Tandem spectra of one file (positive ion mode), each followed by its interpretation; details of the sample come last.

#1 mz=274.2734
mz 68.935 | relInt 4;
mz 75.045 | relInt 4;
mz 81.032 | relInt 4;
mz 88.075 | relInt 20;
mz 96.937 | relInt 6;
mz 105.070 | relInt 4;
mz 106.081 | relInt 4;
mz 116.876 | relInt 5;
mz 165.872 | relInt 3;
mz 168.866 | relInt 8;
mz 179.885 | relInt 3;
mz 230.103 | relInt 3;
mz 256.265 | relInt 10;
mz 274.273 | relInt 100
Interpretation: Ion formula C16H36NO2+; adduct and structure open.

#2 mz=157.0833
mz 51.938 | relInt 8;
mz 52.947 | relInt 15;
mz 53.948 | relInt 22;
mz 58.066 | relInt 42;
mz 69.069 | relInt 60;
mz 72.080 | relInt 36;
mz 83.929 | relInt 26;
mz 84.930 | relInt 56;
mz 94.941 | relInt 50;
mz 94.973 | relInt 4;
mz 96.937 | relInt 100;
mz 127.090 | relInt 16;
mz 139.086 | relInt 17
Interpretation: By mass alone: 69.069 C5H9+.

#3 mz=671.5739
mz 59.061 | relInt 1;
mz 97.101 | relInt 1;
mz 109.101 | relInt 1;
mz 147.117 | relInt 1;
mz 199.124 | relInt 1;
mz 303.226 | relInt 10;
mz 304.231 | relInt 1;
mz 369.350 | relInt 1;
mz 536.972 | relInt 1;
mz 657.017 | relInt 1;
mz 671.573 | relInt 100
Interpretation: By mass alone: 147.117 C11H15+, 109.101 C8H13+, 97.101 C7H13+.

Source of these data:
Species: Homo sapiens
MS platform: 6545 Q-TOF LC/MS
Study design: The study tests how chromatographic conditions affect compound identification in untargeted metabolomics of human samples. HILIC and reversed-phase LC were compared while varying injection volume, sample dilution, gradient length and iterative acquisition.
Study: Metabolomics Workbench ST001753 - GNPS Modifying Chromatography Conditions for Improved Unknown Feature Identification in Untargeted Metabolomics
